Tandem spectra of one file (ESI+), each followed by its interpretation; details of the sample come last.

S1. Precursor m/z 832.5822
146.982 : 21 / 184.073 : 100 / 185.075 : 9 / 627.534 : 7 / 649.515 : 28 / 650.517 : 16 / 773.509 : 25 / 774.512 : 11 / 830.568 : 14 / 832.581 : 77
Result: Ion formula probably C46H84NNaO8P+. Class: Glycerophospholipids. (p = 0.61). Retention 12.2 min.
Assigned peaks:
  146.982: C2H5NaO4P+
  773.509: C43H75NaO8P+ (C3H9N lost)
  832.581: C46H84NNaO8P+ (precursor)

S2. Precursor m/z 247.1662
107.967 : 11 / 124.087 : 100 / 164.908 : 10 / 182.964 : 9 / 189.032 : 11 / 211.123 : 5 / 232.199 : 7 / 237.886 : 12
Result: Ion formula probably C12H19N6+. A better scan would help confirm this. (p = 0.90). Retention 12.3 min.
Assigned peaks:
  124.087: C6H10N3+

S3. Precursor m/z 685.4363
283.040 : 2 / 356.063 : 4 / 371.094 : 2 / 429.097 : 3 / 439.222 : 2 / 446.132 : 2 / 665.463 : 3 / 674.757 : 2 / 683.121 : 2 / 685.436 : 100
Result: The ion is C42H63NaO4P+. Another ion of the same compound would help confirm this. Retention 12.4 min.

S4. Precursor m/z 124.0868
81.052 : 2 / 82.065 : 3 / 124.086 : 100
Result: Ion C6H10N3+, likely [M+H]+ of C6H9N3; structure open. A better scan would help confirm this. (p = 0.79). Retention 12.4 min.
Ranked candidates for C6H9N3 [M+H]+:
  2-amino-4,6-dimethylpyrimidine, Cc1cc(C)nc(N)n1, p=0.29
  2-(4,5-dihydro-1H-imidazol-2-yl)-2-azabicyclo[1.1.0]butane, C1CNC(N2C3CC32)=N1, p=0.05
  7-methyl-5H-1,3-diazepin-2-amine, CC1=CCC=NC(N)=N1, p=0.03
  something else, p=0.63
Assigned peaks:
  82.065: C5H8N+ (CH2N2 lost)
  124.086: C6H10N3+ (precursor)

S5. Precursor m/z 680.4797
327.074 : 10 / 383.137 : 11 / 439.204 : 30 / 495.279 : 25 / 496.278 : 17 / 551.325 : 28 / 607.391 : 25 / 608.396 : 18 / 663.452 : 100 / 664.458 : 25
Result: Likely Tris(2,4-di-tert-butylphenyl)phosphate, CC(C)(C)c1ccc(OP(=O)(Oc2ccc(C(C)(C)C)cc2C(C)(C)C)Oc2ccc(C(C)(C)C)cc2C(C)(C)C)c(C(C)(C)C)c1 (C42H63O4P, [M+NH4]+). (p = 0.82). Retention 12.4 min.
Ranked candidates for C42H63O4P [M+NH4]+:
  Tris(2,4-di-tert-butylphenyl)phosphate, CC(C)(C)c1ccc(OP(=O)(Oc2ccc(C(C)(C)C)cc2C(C)(C)C)Oc2ccc(C(C)(C)C)cc2C(C)(C)C)c(C(C)(C)C)c1, p=0.82
  something else, p=0.18
Assigned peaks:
  383.137: C22H24O4P+
  439.204: C26H32O4P+
  551.325: C34H48O4P+
  607.391: C38H56O4P+ (C4H11N lost)
  663.452: C42H64O4P+ (NH3 lost)

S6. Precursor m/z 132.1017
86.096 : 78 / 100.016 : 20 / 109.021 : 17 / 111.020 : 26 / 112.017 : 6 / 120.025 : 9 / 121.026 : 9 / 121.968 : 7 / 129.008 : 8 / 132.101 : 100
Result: Ion C6H14NO2+, likely [M+H]+ of C6H13NO2; structure open. Retention 12.5 min.

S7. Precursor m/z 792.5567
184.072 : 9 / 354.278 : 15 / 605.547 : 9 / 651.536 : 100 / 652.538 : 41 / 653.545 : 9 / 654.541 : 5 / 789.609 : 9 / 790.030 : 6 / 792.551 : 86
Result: Ion formula probably C45H79NO8P+. Class: Glycerophospholipids. (p = 0.82). Retention 12.5 min.
Assigned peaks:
  184.072: C5H15NO4P+
  605.547: C39H73O4+
  651.536: C43H71O4+
  792.551: C45H79NO8P+ (precursor)

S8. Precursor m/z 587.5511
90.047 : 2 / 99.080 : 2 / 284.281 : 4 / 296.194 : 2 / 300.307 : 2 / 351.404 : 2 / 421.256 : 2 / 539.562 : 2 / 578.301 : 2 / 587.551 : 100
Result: Ion formula probably C36H72N2NaO2+. Another ion of the same compound would help confirm this. Retention 12.5 min.

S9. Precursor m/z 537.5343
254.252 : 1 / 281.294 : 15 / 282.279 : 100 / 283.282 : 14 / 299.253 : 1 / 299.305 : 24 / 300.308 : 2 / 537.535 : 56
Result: [M+H]+ of C34H68N2O2; a weak lead is N-[2-(hexadecanoylamino)ethyl]hexadecanamide, CCCCCCCCCCCCCCCC(=O)NCCNC(=O)CCCCCCCCCCCCCCC or something close to it. Class: Fatty Acyls. (p = 0.51). Retention 12.6 min.
Ranked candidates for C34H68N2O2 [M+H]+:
  N-[2-(hexadecanoylamino)ethyl]hexadecanamide, CCCCCCCCCCCCCCCC(=O)NCCNC(=O)CCCCCCCCCCCCCCC, p=0.49
  something else, p=0.51
Assigned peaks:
  281.294: C18H37N2+
  282.279: C18H36NO+
  299.305: C18H39N2O+
  537.535: C34H69N2O2+ (precursor)

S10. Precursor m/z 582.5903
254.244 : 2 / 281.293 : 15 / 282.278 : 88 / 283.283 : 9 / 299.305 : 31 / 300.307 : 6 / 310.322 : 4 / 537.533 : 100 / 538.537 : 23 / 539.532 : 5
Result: Likely N-[2-(hexadecanoylamino)ethyl]octadecanamide, CCCCCCCCCCCCCCCCCC(=O)NCCNC(=O)CCCCCCCCCCCCCCC or a close isomer (C36H72N2O2, [M+NH4]+). (p = 0.74). Retention 12.6 min.
Ranked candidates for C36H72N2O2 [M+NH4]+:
  N-[2-(hexadecanoylamino)ethyl]octadecanamide, CCCCCCCCCCCCCCCCCC(=O)NCCNC(=O)CCCCCCCCCCCCCCC, p=0.74
  something else, p=0.26
Assigned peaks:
  281.293: C18H37N2+
  282.278: C18H36NO+
  299.305: C18H39N2O+
  537.533: C34H69N2O2+ (C2H7N lost)

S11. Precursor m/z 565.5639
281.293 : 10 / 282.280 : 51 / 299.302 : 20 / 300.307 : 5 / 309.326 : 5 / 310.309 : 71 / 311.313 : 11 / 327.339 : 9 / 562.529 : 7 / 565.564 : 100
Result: Likely N-[2-(hexadecanoylamino)ethyl]octadecanamide, CCCCCCCCCCCCCCCCCC(=O)NCCNC(=O)CCCCCCCCCCCCCCC or a close isomer (C36H72N2O2, [M+H]+). Class: Fatty Acyls. A better scan would help confirm this. (p = 0.74). Retention 12.6 min.
Ranked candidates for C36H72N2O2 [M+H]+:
  N-[2-(hexadecanoylamino)ethyl]octadecanamide, CCCCCCCCCCCCCCCCCC(=O)NCCNC(=O)CCCCCCCCCCCCCCC, p=0.74
  something else, p=0.26
Assigned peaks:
  281.293: C18H37N2+
  282.280: C18H36NO+
  309.326: C20H41N2+
  310.309: C20H40NO+
  565.564: C36H73N2O2+ (precursor)

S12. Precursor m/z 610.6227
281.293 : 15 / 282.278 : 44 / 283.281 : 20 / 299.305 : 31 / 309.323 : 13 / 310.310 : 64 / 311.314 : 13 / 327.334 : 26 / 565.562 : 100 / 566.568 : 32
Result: Mass differences fit C2H7N to 565.562. Formula candidates: C38H80N3O2+, score 0.13. Retention 12.6 min.

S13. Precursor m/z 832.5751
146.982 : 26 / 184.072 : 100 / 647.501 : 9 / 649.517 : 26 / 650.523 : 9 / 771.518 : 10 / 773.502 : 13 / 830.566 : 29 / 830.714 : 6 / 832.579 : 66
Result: Ion formula probably C46H84NNaO8P+. Class: Glycerophospholipids. A better scan would help confirm this. (p = 0.75). Retention 12.8 min.
Assigned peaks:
  146.982: C2H5NaO4P+
  773.502: C43H75NaO8P+ (C3H9N lost)
  832.579: C46H84NNaO8P+ (precursor)

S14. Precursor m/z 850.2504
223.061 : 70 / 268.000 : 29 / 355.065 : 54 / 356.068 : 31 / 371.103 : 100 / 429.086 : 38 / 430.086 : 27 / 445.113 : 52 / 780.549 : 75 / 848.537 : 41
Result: Likely siloxane background ion. A better scan would help confirm this. (p = 0.93). Retention 12.9 min.

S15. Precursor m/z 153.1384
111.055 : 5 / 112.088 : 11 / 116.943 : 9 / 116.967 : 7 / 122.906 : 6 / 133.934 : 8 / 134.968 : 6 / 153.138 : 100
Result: Ion formula probably C9H17N2+. A better scan would help confirm this. Retention 12.9 min.

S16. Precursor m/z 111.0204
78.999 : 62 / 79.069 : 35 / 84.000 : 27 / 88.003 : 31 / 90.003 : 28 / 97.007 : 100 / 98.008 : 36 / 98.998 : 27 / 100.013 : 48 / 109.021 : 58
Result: Ion formula probably C2H8O3P+. A better scan would help confirm this. Much of the strong signal is not assigned to this ion. Retention 12.9 min.

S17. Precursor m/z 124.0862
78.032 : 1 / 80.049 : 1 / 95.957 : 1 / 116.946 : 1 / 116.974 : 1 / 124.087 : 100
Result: Ion C6H10N3+, likely [M+H]+ of C6H9N3; structure open. Retention 13.0 min.

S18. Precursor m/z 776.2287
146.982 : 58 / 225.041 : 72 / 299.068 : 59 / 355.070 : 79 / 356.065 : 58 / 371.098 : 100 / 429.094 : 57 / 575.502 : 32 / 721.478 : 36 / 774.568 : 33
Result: Likely siloxane background ion. A better scan would help confirm this. (p = 0.93). Retention 13.1 min.

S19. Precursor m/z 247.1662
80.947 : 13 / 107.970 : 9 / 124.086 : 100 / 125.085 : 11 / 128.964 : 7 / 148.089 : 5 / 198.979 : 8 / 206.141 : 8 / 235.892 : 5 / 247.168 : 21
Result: Ion formula probably C12H19N6+. A better scan would help confirm this. (p = 0.90). Retention 13.1 min.
Assigned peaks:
  124.086: C6H10N3+
  206.141: C10H16N5+ (C2H3N lost)
  247.168: C12H19N6+ (precursor)

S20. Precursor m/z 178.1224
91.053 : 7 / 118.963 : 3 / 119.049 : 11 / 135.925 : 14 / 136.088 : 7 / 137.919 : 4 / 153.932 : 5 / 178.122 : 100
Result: The ion is C11H16NO+. A better scan would help confirm this. Retention 13.1 min.

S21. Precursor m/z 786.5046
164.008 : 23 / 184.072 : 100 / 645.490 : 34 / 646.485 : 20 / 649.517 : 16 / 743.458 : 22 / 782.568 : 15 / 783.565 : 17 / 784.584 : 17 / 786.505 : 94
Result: Ion formula probably C43H74NNaO8P+. (p = 0.52). Retention 13.1 min.
Assigned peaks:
  164.008: C2H8NNaO4P+
  646.485: C42H64NO4+
  649.517: C41H70NaO4+
  743.458: C41H69NaO8P+ (C2H5N lost)
  786.505: C43H74NNaO8P+ (precursor)

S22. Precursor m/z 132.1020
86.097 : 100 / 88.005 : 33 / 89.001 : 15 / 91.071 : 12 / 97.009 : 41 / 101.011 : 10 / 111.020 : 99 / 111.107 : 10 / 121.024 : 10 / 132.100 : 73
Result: Ion C6H14NO2+, likely [M+H]+ of C6H13NO2; structure open. Much of the strong signal is not assigned to this ion. Retention 13.2 min.

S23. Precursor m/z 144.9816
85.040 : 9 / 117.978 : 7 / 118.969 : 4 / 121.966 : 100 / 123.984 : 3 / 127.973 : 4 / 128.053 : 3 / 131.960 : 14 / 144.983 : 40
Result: Likely inorganic or metal-containing ion. (p = 0.80). Retention 13.2 min.

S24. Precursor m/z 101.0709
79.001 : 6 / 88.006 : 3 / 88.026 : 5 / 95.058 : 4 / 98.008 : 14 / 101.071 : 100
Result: Ion formula probably C4H9N2O+. Retention 13.2 min.

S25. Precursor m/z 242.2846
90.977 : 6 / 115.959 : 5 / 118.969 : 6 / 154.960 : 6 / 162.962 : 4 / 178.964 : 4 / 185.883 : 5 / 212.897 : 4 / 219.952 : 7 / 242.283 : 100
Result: Ion formula probably C16H36N+. Retention 13.2 min.

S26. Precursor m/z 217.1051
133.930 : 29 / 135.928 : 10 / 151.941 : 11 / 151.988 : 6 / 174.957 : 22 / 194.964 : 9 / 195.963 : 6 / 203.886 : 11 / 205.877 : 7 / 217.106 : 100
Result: Likely inorganic or metal-containing ion. A better scan would help confirm this. (p = 0.76). Retention 13.2 min.

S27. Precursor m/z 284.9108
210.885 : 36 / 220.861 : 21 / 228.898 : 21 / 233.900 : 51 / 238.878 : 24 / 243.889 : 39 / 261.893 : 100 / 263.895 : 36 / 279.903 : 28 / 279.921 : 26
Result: Likely inorganic or metal-containing ion. A better scan would help confirm this. (p = 0.78). Retention 13.2 min.

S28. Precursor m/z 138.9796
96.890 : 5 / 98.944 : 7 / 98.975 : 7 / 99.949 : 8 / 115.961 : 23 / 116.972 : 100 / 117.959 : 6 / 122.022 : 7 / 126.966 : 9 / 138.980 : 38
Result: Likely inorganic or metal-containing ion. (p = 0.80). Retention 13.3 min.

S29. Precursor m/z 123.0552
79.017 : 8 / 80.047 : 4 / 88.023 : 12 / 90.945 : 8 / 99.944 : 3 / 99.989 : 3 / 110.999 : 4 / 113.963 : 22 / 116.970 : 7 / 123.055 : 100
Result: Ion formula probably C6H7N2O+. Retention 13.4 min.

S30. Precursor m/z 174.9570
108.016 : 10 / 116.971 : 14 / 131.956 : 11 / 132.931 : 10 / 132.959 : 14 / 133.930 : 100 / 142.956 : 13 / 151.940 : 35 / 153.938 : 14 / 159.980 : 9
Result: Likely inorganic or metal-containing ion. A better scan would help confirm this. (p = 0.78). Retention 13.4 min.

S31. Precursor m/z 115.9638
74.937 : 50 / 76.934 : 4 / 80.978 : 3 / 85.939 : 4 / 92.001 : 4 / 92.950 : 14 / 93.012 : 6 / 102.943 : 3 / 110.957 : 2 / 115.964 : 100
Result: Likely inorganic or metal-containing ion. (p = 0.80). Retention 13.4 min.

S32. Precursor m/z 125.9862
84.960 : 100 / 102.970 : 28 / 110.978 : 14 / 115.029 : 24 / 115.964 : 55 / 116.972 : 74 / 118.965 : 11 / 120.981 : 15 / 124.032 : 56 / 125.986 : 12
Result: Likely inorganic or metal-containing ion. (p = 0.80). Retention 13.4 min.

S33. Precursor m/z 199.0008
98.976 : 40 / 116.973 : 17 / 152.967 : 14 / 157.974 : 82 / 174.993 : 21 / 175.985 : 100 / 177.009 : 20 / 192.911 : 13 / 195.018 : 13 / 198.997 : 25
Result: Likely inorganic or metal-containing ion. A better scan would help confirm this. (p = 0.78). Retention 13.4 min.

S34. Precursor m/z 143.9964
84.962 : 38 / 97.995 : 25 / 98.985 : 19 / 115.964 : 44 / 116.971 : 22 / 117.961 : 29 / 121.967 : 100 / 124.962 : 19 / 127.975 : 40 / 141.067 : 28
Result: Likely inorganic or metal-containing ion. A better scan would help confirm this. (p = 0.77). Retention 13.4 min.

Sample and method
Instrument: maXis
Sample metadata: run type: pooled QC
Study: CalTech murine model autism study
Tags: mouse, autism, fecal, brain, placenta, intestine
